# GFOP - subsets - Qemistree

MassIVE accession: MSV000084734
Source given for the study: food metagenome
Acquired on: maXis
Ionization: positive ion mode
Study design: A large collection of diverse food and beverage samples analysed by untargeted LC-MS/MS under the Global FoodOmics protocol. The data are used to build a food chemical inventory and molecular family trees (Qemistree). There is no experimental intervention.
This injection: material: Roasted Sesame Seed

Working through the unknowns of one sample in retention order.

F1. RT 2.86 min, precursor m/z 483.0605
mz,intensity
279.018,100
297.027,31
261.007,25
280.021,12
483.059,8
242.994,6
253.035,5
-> Formula candidates: C20H19O12S+ (score 0.44, explains 100%). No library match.

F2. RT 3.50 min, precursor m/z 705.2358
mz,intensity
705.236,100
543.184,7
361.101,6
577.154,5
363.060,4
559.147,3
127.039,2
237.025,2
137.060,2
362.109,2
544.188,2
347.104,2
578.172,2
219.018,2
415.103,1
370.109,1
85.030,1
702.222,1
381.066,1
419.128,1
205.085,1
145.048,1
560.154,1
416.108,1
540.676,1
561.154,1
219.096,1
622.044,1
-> Ion formula probably C32H42NaO16+.
Peaks: m/z 705.236 C32H42NaO16+ precursor; m/z 543.184 C26H32NaO11+; m/z 419.128 C19H24NaO9+; m/z 237.025 C7H9O9+; m/z 205.085 C12H13O3+; m/z 137.060 C8H9O2+; m/z 127.039 C6H7O3+
Chance of each structure for C32H42O16 [M+Na]+: 0.23 Pinoresinol diglucoside, COc1cc(C2OCC3C(c4ccc(OC5OC(CO)C(O)C(O)C5O)c(OC)c4)OCC23)ccc1OC1OC(CO)C(O)C(O)C1O; 0.05 COc1cc(CC2COC(=O)C2Cc2ccc(OC3OC(CO)C(O)C(O)C3O)c(OC)c2)ccc1OC1OC(CO)C(O)C(O)C1O; 0.72 something else

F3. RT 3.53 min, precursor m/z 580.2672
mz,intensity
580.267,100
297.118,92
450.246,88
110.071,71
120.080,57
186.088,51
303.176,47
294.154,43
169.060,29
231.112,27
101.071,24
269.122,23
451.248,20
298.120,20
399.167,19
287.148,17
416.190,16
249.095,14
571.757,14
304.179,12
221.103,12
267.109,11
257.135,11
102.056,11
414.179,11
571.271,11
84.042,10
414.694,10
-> Small ions: 120.080 C8H10N+, 101.071 C4H9N2O+. No confident formula. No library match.

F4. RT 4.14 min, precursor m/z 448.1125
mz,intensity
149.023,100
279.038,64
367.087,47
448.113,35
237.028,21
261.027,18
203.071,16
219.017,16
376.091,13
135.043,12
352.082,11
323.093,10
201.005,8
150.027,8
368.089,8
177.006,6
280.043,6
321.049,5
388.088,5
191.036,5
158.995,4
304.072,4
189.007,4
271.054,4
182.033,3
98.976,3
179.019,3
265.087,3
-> Formula candidates: C16H23N3O10P+ (score 0.14, explains 100%). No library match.

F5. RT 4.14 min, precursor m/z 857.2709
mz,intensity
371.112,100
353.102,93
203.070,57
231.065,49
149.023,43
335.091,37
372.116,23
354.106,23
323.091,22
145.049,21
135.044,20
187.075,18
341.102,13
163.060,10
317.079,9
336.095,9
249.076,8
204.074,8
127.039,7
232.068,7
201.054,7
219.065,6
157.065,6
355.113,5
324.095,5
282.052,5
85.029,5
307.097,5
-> Tentatively O=C(c1ccc2c(c1)OCO2)C1COC(c2ccc3c(c2)OCO3)C1COC1OC(CO)C(OC2OC(CO)C(OC3OC(CO)C(O)C(O)C3O)C(O)C2O)C(O)C1O or a related isomer (C38H48O22, [M+H]+).
Peaks: m/z 371.112 C20H19O7+; m/z 355.113 C27H15O+; m/z 353.102 C20H17O6+; m/z 341.102 C19H17O6+; m/z 335.091 C20H15O5+; m/z 323.091 C19H15O5+; m/z 317.079 C20H13O4+; m/z 307.097 C19H15O4+; m/z 249.076 C13H13O5+; m/z 231.065 C13H11O4+; m/z 219.065 C12H11O4+; m/z 203.070 C12H11O3+; m/z 201.054 C12H9O3+; m/z 187.075 C12H11O2+; m/z 163.060 C6H11O5+; m/z 157.065 C11H9O+; m/z 149.023 C8H5O3+; m/z 145.049 C6H9O4+; m/z 135.044 C8H7O2+; m/z 127.039 C6H7O3+; m/z 85.029 C4H5O2+

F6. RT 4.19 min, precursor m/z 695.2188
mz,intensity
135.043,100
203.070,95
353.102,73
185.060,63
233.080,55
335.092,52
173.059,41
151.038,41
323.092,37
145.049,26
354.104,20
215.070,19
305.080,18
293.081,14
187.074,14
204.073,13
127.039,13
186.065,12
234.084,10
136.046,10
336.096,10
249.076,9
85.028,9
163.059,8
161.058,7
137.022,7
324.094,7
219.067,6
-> Tentatively OCC1OC(OC2C(O)C(CO)OC(Oc3cc4c(cc3C3OCC5C(c6ccc7c(c6)OCO7)OCC35)OCO4)C2O)C(O)C(O)C1O or a related isomer (C32H38O17, [M+H]+). Class: Lignan glycosides.
Peaks: m/z 353.102 C20H17O6+; m/z 335.092 C20H15O5+; m/z 323.092 C19H15O5+; m/z 305.080 C19H13O4+; m/z 293.081 C18H13O4+; m/z 249.076 C13H13O5+; m/z 233.080 C13H13O4+; m/z 215.070 C13H11O3+; m/z 203.070 C12H11O3+; m/z 187.074 C12H11O2+; m/z 185.060 C12H9O2+; m/z 173.059 C11H9O2+; m/z 163.059 C6H11O5+; m/z 151.038 C8H7O3+; m/z 145.049 C6H9O4+; m/z 137.022 C7H5O3+; m/z 135.043 C8H7O2+; m/z 127.039 C6H7O3+; m/z 85.028 C4H5O2+
Chance of each structure for C32H38O17 [M+H]+: 0.20 Neocuscutoside C, OCC1OC(OCC2OC(Oc3cc4c(cc3C3OCC5C(c6ccc7c(c6)OCO7)OCC35)OCO4)C(O)C(O)C2O)C(O)C(O)C1O; 0.16 Sesaminol glucosyl-(1->2)-glucoside, OCC1OC(OC2C(Oc3cc4c(cc3C3OCC5C(c6ccc7c(c6)OCO7)OCC35)OCO4)OC(CO)C(O)C2O)C(O)C(O)C1O; 0.07 OCC1OC(OC2C(CO)OC(Oc3cc4c(cc3C3OCC5C(c6ccc7c(c6)OCO7)OCC35)OCO4)C(O)C2O)C(O)C(O)C1O; 0.04 OCC1OC(OC2C(O)C(CO)OC(Oc3cc4c(cc3C3OCC5C(c6ccc7c(c6)OCO7)OCC35)OCO4)C2O)C(O)C(O)C1O; 0.53 something else

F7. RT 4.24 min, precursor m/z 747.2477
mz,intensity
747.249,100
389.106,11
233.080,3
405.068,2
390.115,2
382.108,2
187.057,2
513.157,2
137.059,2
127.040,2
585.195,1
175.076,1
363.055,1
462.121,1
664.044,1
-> Ion formula probably C34H44NaO17+. Class: Lignan glycosides.
Peaks: m/z 747.249 C34H44NaO17+ precursor; m/z 187.057 C6H12NaO5+; m/z 175.076 C11H11O2+; m/z 137.059 C8H9O2+; m/z 127.040 C6H7O3+

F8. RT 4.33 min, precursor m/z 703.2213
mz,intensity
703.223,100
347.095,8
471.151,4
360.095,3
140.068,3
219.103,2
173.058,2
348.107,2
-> Ion formula probably C32H40NaO16+.
Peaks: m/z 703.223 C32H40NaO16+ precursor; m/z 471.151 C21H27O12+; m/z 173.058 C9H10NaO2+

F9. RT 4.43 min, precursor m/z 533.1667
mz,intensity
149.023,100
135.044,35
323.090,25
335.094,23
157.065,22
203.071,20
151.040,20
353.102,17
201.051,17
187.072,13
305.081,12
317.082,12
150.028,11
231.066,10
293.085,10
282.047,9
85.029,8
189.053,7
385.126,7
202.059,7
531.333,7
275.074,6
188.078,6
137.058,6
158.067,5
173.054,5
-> Tentatively OCC1OC(OC2OC(c3ccc4c(c3)OCO4)C3COC(c4ccc5c(c4)OCO5)C23)C(O)C(O)C1O or a related isomer (C26H28O12, [M+H]+).
Peaks: m/z 385.126 C21H21O7+; m/z 353.102 C20H17O6+; m/z 323.090 C19H15O5+; m/z 305.081 C19H13O4+; m/z 293.085 C11H17O9+; m/z 275.074 C11H15O8+; m/z 231.066 C13H11O4+; m/z 203.071 C12H11O3+; m/z 189.053 C11H9O3+; m/z 157.065 C11H9O+; m/z 151.040 C8H7O3+; m/z 149.023 C8H5O3+; m/z 135.044 C8H7O2+; m/z 85.029 C4H5O2+
Chance of each structure for C26H28O12 [M+H]+: 0.24 OCC1OC(OC2OC(c3ccc4c(c3)OCO4)C3COC(c4ccc5c(c4)OCO5)C23)C(O)C(O)C1O; 0.05 Sesaminol glucoside, OCC1OC(Oc2cc3c(cc2C2OCC4C(c5ccc6c(c5)OCO6)OCC24)OCO3)C(O)C(O)C1O; 0.71 something else

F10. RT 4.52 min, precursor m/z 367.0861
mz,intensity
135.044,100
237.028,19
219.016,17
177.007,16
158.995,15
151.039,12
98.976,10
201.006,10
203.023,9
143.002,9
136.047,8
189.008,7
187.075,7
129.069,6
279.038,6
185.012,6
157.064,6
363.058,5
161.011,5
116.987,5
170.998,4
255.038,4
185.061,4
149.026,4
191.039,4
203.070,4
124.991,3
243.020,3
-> Probably not a sample metabolite as such: calcium adduct ion, CaC7H23N2O12+.

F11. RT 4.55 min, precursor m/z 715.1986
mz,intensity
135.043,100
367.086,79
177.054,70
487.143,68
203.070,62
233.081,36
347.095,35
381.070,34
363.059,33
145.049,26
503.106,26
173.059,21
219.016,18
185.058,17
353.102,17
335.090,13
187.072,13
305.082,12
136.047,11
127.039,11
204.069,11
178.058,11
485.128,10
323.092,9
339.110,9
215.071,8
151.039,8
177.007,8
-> Formula candidates: C33H35N2O16+ (score 0.09, explains 96%). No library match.

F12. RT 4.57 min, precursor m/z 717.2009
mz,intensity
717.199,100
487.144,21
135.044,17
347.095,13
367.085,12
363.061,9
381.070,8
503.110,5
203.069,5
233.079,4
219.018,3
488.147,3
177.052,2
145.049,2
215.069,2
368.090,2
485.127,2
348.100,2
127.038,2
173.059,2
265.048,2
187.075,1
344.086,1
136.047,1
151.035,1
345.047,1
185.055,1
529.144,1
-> Likely formula C32H38O17 ([M+Na]+, ion C32H38NaO17+).
Peaks: m/z 717.199 C32H38NaO17+ precursor; m/z 215.069 C13H11O3+; m/z 187.075 C12H11O2+; m/z 177.052 C8H10NaO3+; m/z 173.059 C11H9O2+; m/z 145.049 C6H9O4+; m/z 135.044 C8H7O2+; m/z 127.038 C6H7O3+
Chance of each structure for C32H38O17 [M+Na]+: 0.12 Sesaminol glucosyl-(1->2)-glucoside, OCC1OC(OC2C(Oc3cc4c(cc3C3OCC5C(c6ccc7c(c6)OCO7)OCC35)OCO4)OC(CO)C(O)C2O)C(O)C(O)C1O; 0.05 OCC1OC(OC2C(CO)OC(Oc3cc4c(cc3C3OCC5C(c6ccc7c(c6)OCO7)OCC35)OCO4)C(O)C2O)C(O)C(O)C1O; 0.04 O=C(c1ccc2c(c1)OCO2)C1COC(c2ccc3c(c2)OCO3)C1COC1OC(CO)C(OC2OC(CO)C(O)C(O)C2O)C(O)C1O; 0.04 Neocuscutoside C, OCC1OC(OCC2OC(Oc3cc4c(cc3C3OCC5C(c6ccc7c(c6)OCO7)OCC35)OCO4)C(O)C(O)C2O)C(O)C(O)C1O; 0.75 something else

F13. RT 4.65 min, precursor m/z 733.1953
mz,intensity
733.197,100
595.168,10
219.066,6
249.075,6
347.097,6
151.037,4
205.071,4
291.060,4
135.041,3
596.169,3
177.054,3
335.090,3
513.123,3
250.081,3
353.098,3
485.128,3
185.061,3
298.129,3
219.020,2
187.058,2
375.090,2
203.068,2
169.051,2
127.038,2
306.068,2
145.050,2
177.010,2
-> Ion formula probably C32H38NaO18+.
Peaks: m/z 733.197 C32H38NaO18+ precursor; m/z 595.168 C27H31O15+; m/z 353.098 C18H18NaO6+; m/z 347.097 C14H19O10+; m/z 291.060 C16H12NaO4+; m/z 249.075 C13H13O5+; m/z 219.066 C12H11O4+; m/z 205.071 C8H13O6+; m/z 203.068 C10H12NaO3+; m/z 187.058 C6H12NaO5+; m/z 185.061 C12H9O2+; m/z 177.054 C10H9O3+; m/z 151.037 C6H8NaO3+; m/z 135.041 C6H8NaO2+; m/z 127.038 C6H7O3+

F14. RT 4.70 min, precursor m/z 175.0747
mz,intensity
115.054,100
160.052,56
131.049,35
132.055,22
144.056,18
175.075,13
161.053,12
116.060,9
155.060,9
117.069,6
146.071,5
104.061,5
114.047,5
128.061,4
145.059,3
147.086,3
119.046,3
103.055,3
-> Likely formula C11H10O2 ([M+H]+, ion C11H11O2+).
Peaks: m/z 175.075 C11H11O2+ precursor; m/z 160.052 C10H8O2+•; m/z 144.056 C10H8O+•; m/z 131.049 C9H7O+ (C2H4O lost); m/z 117.069 C9H9+ (C2H2O2 lost); m/z 115.054 C9H7+ (C2H4O2 lost)
Chance of each structure for C11H10O2 [M+H]+: 0.18 8-Methoxynaphthalene-1-ol, COc1cccc2cccc(O)c12; 0.82 something else

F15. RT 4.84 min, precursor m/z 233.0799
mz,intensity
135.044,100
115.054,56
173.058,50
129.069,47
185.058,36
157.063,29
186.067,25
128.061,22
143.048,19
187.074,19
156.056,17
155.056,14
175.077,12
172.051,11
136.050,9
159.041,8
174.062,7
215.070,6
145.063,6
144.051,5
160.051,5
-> Likely formula C13H12O4 ([M+H]+, ion C13H13O4+). Class: Benzodioxoles.
Peaks: m/z 215.070 C13H11O3+ (H2O lost); m/z 187.074 C12H11O2+ (CH2O2 lost); m/z 186.067 C12H10O2+•; m/z 185.058 C12H9O2+ (CH4O2 lost); m/z 172.051 C11H8O2+•; m/z 156.056 C11H8O+•; m/z 143.048 C10H7O+ (C3H6O3 lost); m/z 135.044 C8H7O2+ (C5H6O2 lost); m/z 129.069 C10H9+; m/z 128.061 C10H8+•; m/z 115.054 C9H7+
Chance of each structure: 0.08 Samin, OC1OCC2C(c3ccc4c(c3)OCO4)OCC12 as [M+H-H2O]+; 0.04 O=C1CC(C=Cc2ccc3c(c2)OCO3)CO1 as [M+H]+ (in silico); 0.04 5-(1,3-benzodioxol-5-yl)-3-methylpenta-2,4-dienoic acid, CC(C=Cc1ccc2c(c1)OCO2)=CC(=O)O as [M+H]+; 0.84 something else

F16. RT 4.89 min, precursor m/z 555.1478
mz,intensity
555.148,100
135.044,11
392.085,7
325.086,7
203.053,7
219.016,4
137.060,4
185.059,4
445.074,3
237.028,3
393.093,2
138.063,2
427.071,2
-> Ion formula probably C26H28NaO12+.
Peaks: m/z 555.148 C26H28NaO12+ precursor; m/z 393.093 C20H18NaO7+; m/z 392.085 C20H17NaO7+•; m/z 203.053 C6H12NaO6+; m/z 185.059 C12H9O2+; m/z 137.060 C8H9O2+; m/z 135.044 C8H7O2+

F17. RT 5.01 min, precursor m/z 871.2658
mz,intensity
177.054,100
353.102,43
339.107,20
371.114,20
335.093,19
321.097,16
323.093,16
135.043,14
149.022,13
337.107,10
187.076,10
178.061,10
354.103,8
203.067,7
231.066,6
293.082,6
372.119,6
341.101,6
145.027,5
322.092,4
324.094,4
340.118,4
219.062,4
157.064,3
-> Ion formula probably C42H47O20+.
Peaks: m/z 371.114 C20H19O7+; m/z 353.102 C20H17O6+; m/z 341.101 C19H17O6+; m/z 339.107 C16H19O8+; m/z 337.107 C20H17O5+; m/z 321.097 C16H17O7+; m/z 231.066 C13H11O4+; m/z 177.054 C10H9O3+; m/z 135.043 C8H7O2+

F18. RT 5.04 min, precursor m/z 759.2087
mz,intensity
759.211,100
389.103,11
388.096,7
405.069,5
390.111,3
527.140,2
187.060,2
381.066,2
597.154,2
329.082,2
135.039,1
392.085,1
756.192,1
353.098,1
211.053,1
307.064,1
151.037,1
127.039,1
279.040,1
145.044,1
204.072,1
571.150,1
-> Ion formula probably C34H40NaO18+.
Peaks: m/z 759.211 C34H40NaO18+ precursor; m/z 597.154 C28H30NaO13+; m/z 187.060 C8H11O5+; m/z 151.037 C6H8NaO3+; m/z 127.039 C6H7O3+

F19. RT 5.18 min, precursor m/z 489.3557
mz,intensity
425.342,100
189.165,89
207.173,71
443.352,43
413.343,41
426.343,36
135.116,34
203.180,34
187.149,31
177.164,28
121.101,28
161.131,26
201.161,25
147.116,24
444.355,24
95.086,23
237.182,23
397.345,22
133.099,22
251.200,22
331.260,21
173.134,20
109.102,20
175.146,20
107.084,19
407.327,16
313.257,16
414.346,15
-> [M+H]+ of C30H48O5; probably bayogenin, CC1(C)CCC2(C(=O)O)CCC3(C)C(=CCC4C5(C)CC(O)C(O)C(C)(CO)C5CCC43C)C2C1 or a near isomer.
Peaks: m/z 443.352 C29H47O3+ (CH2O2 lost); m/z 425.342 C29H45O2+ (CH2O2 + H2O lost); m/z 413.343 C28H45O2+ (C2H4O3 lost); m/z 407.327 C29H43O+ (CH6O4 lost); m/z 397.345 C28H45O+ (C2H4O4 lost); m/z 251.200 C16H27O2+; m/z 207.173 C14H23O+; m/z 203.180 C15H23+; m/z 187.149 C14H19+; m/z 177.164 C13H21+; m/z 161.131 C12H17+; m/z 147.116 C11H15+; m/z 135.116 C10H15+; m/z 121.101 C9H13+; m/z 109.102 C8H13+; m/z 107.084 C8H11+; m/z 95.086 C7H11+
Chance of each structure for C30H48O5 [M+H]+: 0.20 Asiatic Acid, CC1CCC2(C(=O)O)CCC3(C)C(=CCC4C5(C)CC(O)C(O)C(C)(CO)C5CCC43C)C2C1C; 0.08 bayogenin, CC1(C)CCC2(C(=O)O)CCC3(C)C(=CCC4C5(C)CC(O)C(O)C(C)(CO)C5CCC43C)C2C1; 0.07 euscaphic acid, CC1CCC2(C(=O)O)CCC3(C)C(=CCC4C5(C)CC(O)C(O)C(C)(C)C5CCC43C)C2C1(C)O; 0.06 nipponogenin E, CC1(CO)CCC2(C(=O)O)CCC3(C)C(=CCC4C5(C)CCC(O)C(C)(CO)C5CCC43C)C2C1; 0.04 spathodic acid, CC1(C)CCC2(C(=O)O)CCC3(C)C(=CCC4C5(C)CCC(O)C(C)(CO)C5CCC43C)C2C1O; 0.55 something else
